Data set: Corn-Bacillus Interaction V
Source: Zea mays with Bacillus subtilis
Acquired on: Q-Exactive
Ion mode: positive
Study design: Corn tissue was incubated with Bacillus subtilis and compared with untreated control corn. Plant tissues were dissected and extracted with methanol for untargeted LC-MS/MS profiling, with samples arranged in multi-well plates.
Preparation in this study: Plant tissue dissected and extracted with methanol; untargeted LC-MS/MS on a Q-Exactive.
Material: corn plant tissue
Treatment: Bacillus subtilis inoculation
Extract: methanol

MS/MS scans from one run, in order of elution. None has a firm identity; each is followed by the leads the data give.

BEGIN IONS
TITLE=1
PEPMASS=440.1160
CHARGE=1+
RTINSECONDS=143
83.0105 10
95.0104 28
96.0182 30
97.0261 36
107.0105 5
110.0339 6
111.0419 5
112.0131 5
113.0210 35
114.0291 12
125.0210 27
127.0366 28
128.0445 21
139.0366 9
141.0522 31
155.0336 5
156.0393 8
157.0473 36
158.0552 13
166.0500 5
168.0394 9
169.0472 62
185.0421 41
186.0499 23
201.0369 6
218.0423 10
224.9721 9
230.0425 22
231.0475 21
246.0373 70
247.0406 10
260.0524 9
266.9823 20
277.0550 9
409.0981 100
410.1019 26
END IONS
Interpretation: Ion C17H23NNaO11+, likely [M+Na]+ of C17H23NO11; structure open. Estimated probability 0.78.
Annotated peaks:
m/z 409.0981 C16H20NNaO10+•
m/z 277.0550 C10H13O9+
m/z 260.0524 C11H11NNaO5+
m/z 246.0373 C10H9NNaO5+
m/z 231.0475 C7H12NaO7+
m/z 230.0425 C10H9NNaO4+
m/z 218.0423 C9H9NNaO4+
m/z 201.0369 C6H10NaO6+
m/z 185.0421 C6H10NaO5+
m/z 169.0472 C6H10NaO4+
m/z 166.0500 C8H8NO3+
m/z 157.0473 C5H10NaO4+
m/z 155.0336 C7H7O4+
m/z 141.0522 C5H10NaO3+
m/z 139.0366 C5H8NaO3+
m/z 127.0366 C4H8NaO3+
m/z 125.0210 C4H6NaO3+
m/z 113.0210 C3H6NaO3+
m/z 111.0419 C4H8NaO2+
m/z 107.0105 C4H4NaO2+
m/z 97.0261 C3H6NaO2+
m/z 95.0104 C3H4NaO2+
m/z 83.0105 C2H4NaO2+
Possible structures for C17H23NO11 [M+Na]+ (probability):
HDM2BOA-glucoside, COc1ccc2c(c1OC)OC(OC1OC(CO)C(O)C(O)C1O)C(=O)N2OC: 0.44
other: 0.56

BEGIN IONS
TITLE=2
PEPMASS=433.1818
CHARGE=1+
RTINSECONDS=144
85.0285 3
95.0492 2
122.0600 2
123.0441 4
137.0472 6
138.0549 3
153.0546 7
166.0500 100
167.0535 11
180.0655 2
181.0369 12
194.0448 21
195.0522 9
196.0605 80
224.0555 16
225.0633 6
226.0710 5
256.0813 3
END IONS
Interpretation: Ion C18H29N2O10+, likely [M+NH4]+ of C18H25NO10; structure open. Estimated probability 0.81.
Annotated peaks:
m/z 226.0710 C10H12NO5+
m/z 224.0555 C10H10NO5+
m/z 196.0605 C9H10NO4+
m/z 194.0448 C9H8NO4+
m/z 181.0369 C8H7NO4+•
m/z 166.0500 C8H8NO3+
m/z 153.0546 C8H9O3+
m/z 123.0441 C7H7O2+

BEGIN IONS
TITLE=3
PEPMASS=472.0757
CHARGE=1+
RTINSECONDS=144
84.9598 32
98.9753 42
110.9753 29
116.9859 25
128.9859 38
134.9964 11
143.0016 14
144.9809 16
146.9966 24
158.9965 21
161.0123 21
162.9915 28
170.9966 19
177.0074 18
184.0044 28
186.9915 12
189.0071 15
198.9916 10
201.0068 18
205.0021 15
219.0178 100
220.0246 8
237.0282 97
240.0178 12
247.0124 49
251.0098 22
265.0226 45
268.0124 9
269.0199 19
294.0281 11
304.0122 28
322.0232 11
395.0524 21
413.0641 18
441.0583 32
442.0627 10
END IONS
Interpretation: Likely metal adduct ion. Estimated probability 0.78.

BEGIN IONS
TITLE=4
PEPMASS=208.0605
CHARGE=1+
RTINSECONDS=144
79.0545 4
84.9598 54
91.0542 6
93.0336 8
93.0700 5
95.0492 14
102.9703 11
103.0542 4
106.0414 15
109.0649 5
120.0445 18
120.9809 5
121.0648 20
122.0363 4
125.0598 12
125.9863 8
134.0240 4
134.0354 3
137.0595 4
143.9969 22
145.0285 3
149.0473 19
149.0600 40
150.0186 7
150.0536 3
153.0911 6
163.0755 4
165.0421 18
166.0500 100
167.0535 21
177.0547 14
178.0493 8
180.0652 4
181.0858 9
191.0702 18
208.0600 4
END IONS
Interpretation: Tentative composition C10H10NO4+. This scan alone may not settle the call. Estimated probability 0.79.
Annotated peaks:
m/z 208.0600 C10H10NO4+ (precursor)
m/z 180.0652 C9H10NO3+
m/z 178.0493 C9H8NO3+
m/z 166.0500 C8H8NO3+
m/z 165.0421 C8H7NO3+•
m/z 150.0186 C7H4NO3+
m/z 149.0600 C9H9O2+
m/z 149.0473 C8H7NO2+•
m/z 125.0598 C7H9O2+
m/z 121.0648 C8H9O+
m/z 120.0445 C7H6NO+
m/z 109.0649 C7H9O+
m/z 106.0414 C7H6O+•
m/z 95.0492 C6H7O+
m/z 93.0700 C7H9+
m/z 93.0336 C6H5O+
m/z 91.0542 C7H7+

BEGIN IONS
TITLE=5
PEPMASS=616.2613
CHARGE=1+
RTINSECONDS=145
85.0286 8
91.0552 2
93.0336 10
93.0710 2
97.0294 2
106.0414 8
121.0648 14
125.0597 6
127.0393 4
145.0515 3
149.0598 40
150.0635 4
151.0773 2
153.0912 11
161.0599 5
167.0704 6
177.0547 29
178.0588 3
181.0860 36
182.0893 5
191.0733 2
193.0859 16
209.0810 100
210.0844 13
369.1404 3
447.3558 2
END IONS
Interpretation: [M+NH4]+ of C28H38O14; a weak lead is COc1cc(C(O)C(COC2OC(CO)C(O)C(O)C2O)Oc2c(OC)cc(C=CCO)cc2OC)cc(OC)c1O or something close to it. Estimated probability 0.52.
Annotated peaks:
m/z 209.0810 C11H13O4+
m/z 193.0859 C11H13O3+
m/z 181.0860 C10H13O3+
m/z 177.0547 C10H9O3+
m/z 167.0704 C9H11O3+
m/z 161.0599 C10H9O2+
m/z 153.0912 C9H13O2+
m/z 149.0598 C9H9O2+
m/z 125.0597 C7H9O2+
m/z 121.0648 C8H9O+
m/z 93.0336 C6H5O+
m/z 85.0286 C4H5O2+
Possible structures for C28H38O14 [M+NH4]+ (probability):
COc1cc(C(O)C(COC2OC(CO)C(O)C(O)C2O)Oc2c(OC)cc(C=CCO)cc2OC)cc(OC)c1O: 0.07
COc1cc(C=CCO)cc(OC)c1OC(CO)C(O)c1cc(OC)c(OC2OC(CO)C(O)C(O)C2O)c(OC)c1: 0.04
COc1cc(C(O)C(COC2C(O)OC(CO)C(O)C2O)Oc2c(OC)cc(C=CCO)cc2OC)cc(OC)c1O: 0.03
other: 0.86

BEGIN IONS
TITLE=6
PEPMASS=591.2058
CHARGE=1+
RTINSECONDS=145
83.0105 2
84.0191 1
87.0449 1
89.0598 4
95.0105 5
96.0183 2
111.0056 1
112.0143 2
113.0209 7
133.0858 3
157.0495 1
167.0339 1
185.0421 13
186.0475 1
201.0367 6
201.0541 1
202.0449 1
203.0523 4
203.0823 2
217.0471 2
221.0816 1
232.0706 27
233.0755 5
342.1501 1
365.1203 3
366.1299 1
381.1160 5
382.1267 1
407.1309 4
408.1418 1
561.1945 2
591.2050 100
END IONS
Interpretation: Ion C27H36NaO13+, likely [M+Na]+ of C27H36O13; structure open. Estimated probability 0.99.
Annotated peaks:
m/z 591.2050 C27H36NaO13+ (precursor)
m/z 561.1945 C26H34NaO12+
m/z 407.1309 C18H24NaO9+
m/z 365.1203 C16H22NaO8+
m/z 232.0706 C11H13NaO4+•
m/z 217.0471 C10H10NaO4+
m/z 203.0523 C6H12NaO6+
m/z 201.0541 C12H9O3+
m/z 201.0367 C6H10NaO6+
m/z 185.0421 C6H10NaO5+
m/z 157.0495 C7H9O4+
m/z 133.0858 C6H13O3+
m/z 113.0209 C3H6NaO3+
m/z 95.0105 C3H4NaO2+
m/z 89.0598 C4H9O2+
m/z 83.0105 C2H4NaO2+
Possible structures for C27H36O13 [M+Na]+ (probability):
Citrusin B, COc1cc(C(O)C(CO)Oc2c(OC)cc(C=CCO)cc2OC)ccc1OC1OC(CO)C(O)C(O)C1O: 0.06
COc1cc(C(O)C(COC2OC(CO)C(O)C(O)C2O)Oc2c(OC)cc(C=CCO)cc2OC)ccc1O: 0.05
Guaiacylglycerol beta-sinapyl ether 7-O-glucoside, COc1cc(C(OC2OC(CO)C(O)C(O)C2O)C(CO)Oc2c(OC)cc(C=CCO)cc2OC)ccc1O: 0.05
other: 0.84

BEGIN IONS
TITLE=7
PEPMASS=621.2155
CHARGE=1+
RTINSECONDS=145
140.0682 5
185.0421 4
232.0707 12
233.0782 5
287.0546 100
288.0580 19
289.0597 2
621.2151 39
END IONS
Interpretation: Ion C28H38NaO14+, likely [M+Na]+ of C28H38O14; structure open. Estimated probability 1.00.
Annotated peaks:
m/z 621.2151 C28H38NaO14+ (precursor)
m/z 287.0546 C15H11O6+
m/z 233.0782 C11H14NaO4+
m/z 232.0707 C11H13NaO4+•
m/z 185.0421 C6H10NaO5+
Possible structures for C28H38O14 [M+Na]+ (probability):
COc1cc(C(O)C(COC2OC(CO)C(O)C(O)C2O)Oc2c(OC)cc(CC=CO)cc2OC)cc(OC)c1O: 0.10
COc1cc(C(OC2OC(CO)C(O)C(O)C2O)C(CO)Oc2c(OC)cc(C=CCO)cc2OC)cc(OC)c1O: 0.09
COc1cc(C=CCO)cc(OC)c1OC(CO)C(O)c1cc(OC)c(OC2OC(CO)C(O)C(O)C2O)c(OC)c1: 0.04
other: 0.77

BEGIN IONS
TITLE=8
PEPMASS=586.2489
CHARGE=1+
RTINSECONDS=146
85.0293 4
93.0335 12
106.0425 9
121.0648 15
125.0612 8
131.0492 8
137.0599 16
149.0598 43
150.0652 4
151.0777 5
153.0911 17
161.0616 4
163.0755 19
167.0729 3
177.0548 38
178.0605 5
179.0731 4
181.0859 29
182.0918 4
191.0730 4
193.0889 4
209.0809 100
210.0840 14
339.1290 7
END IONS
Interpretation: [M+NH4]+ of C27H36O13; a weak lead is Citrusin B, COc1cc(C(O)C(CO)Oc2c(OC)cc(C=CCO)cc2OC)ccc1OC1OC(CO)C(O)C(O)C1O or something close to it. Estimated probability 0.52.
Annotated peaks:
m/z 339.1290 C13H23O10+
m/z 209.0809 C11H13O4+
m/z 181.0859 C10H13O3+
m/z 177.0548 C10H9O3+
m/z 163.0755 C10H11O2+
m/z 153.0911 C9H13O2+
m/z 149.0598 C9H9O2+
m/z 137.0599 C8H9O2+
m/z 131.0492 C9H7O+
m/z 121.0648 C8H9O+
m/z 93.0335 C6H5O+
Possible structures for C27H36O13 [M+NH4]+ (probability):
Citrusin B, COc1cc(C(O)C(CO)Oc2c(OC)cc(C=CCO)cc2OC)ccc1OC1OC(CO)C(O)C(O)C1O: 0.30
Guaiacylglycerol beta-sinapyl ether 7-O-glucoside, COc1cc(C(OC2OC(CO)C(O)C(O)C2O)C(CO)Oc2c(OC)cc(C=CCO)cc2OC)ccc1O: 0.11
COc1cc(C(O)C(CO)Oc2c(OC)cc(C=CCOC3OC(CO)C(O)C(O)C3O)cc2OC)ccc1O: 0.03
other: 0.56

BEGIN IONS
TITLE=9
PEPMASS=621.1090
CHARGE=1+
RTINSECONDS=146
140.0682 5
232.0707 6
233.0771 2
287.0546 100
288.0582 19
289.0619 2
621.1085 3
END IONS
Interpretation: Ion C27H25O17+, likely [M]+ of C27H25O17; structure open. Estimated probability 0.82.
Annotated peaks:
m/z 621.1085 C27H25O17+ (precursor)
m/z 287.0546 C15H11O6+
Possible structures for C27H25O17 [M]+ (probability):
Cyanidin 3-(3'',6''-dimalonylglucoside), O=C(O)CC(=O)OCC1OC(Oc2cc3c(O)cc(O)cc3[o+]c2-c2ccc(O)c(O)c2)C(O)C(OC(=O)CC(=O)O)C1O: 0.09
O=C(O)CC(=O)OC1OC(CO)C(Oc2cc3c(O)cc(O)cc3[o+]c2-c2ccc(O)c(O)c2)C(O)C1OC(=O)CC(=O)O: 0.07
other: 0.84

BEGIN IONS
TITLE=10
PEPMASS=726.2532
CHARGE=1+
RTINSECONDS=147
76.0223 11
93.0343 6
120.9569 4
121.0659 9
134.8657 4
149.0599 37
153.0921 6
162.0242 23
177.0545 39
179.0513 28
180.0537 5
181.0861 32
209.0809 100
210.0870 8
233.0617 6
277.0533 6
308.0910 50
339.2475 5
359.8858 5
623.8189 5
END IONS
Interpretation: Tentative composition C32H44N3O14S+. Class: Carboxylic acids and derivatives. Estimated probability 0.84.
Annotated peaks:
m/z 277.0533 C14H13O4S+
m/z 233.0617 C4H13N2O9+
m/z 209.0809 C11H13O4+
m/z 181.0861 C10H13O3+
m/z 179.0513 C8H9N3S+•
m/z 177.0545 C10H9O3+
m/z 162.0242 C8H6N2S+•
m/z 149.0599 C9H9O2+
m/z 93.0343 C6H5O+
m/z 76.0223 C2H6NS+
Possible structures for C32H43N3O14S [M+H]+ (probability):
COc1cc(C(SCC(NC(=O)CCC(N)C(=O)O)C(=O)NCC(=O)O)C(CO)Oc2c(OC)cc(C=CCO)cc2OC)cc(OC)c1O (in silico): 0.12
other: 0.88

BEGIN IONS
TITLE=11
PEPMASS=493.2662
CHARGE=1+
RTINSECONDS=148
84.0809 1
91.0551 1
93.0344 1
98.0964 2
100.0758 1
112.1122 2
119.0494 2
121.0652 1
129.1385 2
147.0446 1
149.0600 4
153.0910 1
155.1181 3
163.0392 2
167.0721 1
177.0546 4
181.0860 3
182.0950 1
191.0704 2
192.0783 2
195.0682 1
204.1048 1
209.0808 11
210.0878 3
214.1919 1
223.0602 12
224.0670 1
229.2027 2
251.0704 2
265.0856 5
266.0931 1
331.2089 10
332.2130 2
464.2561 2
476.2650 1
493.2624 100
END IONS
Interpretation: By mass alone: 155.1181 C8H15N2O+, 129.1385 C7H17N2+, 121.0652 C8H9O+, 112.1122 C7H14N+, 98.0964 C6H12N+, 93.0344 C6H5O+, 91.0551 C7H7+, 84.0809 C5H10N+.

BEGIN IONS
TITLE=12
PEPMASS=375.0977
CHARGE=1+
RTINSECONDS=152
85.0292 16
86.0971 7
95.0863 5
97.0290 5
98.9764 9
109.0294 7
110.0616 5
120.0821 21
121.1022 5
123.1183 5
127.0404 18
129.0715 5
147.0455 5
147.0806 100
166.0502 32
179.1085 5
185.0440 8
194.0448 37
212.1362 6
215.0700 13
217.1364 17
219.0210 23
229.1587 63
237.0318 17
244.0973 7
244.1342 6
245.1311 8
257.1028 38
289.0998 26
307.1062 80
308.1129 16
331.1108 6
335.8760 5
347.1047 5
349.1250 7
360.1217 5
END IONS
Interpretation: By mass alone: 109.0294 C6H5O2+, 97.0290 C5H5O2+, 95.0863 C7H11+, 86.0971 C5H12N+, 85.0292 C4H5O2+.

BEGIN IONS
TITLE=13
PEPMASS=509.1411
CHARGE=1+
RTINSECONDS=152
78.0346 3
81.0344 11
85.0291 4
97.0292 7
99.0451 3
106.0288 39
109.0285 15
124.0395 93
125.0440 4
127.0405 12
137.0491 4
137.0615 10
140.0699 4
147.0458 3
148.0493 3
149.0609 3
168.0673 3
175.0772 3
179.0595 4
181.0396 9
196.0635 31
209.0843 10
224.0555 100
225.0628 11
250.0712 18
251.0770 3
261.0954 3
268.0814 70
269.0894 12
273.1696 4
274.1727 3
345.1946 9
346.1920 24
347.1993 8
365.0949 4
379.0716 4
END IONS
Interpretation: By mass alone: 97.0292 C5H5O2+, 81.0344 C5H5O+.

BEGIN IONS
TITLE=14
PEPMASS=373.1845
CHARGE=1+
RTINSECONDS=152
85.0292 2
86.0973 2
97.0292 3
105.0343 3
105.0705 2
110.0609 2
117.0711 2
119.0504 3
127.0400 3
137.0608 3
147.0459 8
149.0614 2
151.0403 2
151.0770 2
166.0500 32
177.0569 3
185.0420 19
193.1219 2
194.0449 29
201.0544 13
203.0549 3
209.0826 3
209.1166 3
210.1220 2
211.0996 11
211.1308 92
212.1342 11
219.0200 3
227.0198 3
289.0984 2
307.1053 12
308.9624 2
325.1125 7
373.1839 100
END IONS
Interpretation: Tentative composition C16H30NaO8+. Estimated probability 0.76.
Annotated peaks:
m/z 373.1839 C16H30NaO8+ (precursor)
m/z 211.1308 C10H20NaO3+
m/z 185.0420 C6H10NaO5+

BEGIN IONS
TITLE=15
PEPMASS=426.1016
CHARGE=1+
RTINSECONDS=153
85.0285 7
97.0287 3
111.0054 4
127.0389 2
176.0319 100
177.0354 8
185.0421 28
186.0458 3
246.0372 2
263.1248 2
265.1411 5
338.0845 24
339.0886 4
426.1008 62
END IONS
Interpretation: Ion C16H21NNaO11+, likely [M+Na]+ of C16H21NO11; structure open. Estimated probability 0.82.
Annotated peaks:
m/z 426.1008 C16H21NNaO11+ (precursor)
m/z 338.0845 C13H17NNaO8+
m/z 185.0421 C6H10NaO5+
m/z 176.0319 C7H7NNaO3+
m/z 111.0054 C3H4NaO3+
m/z 85.0285 C4H5O2+
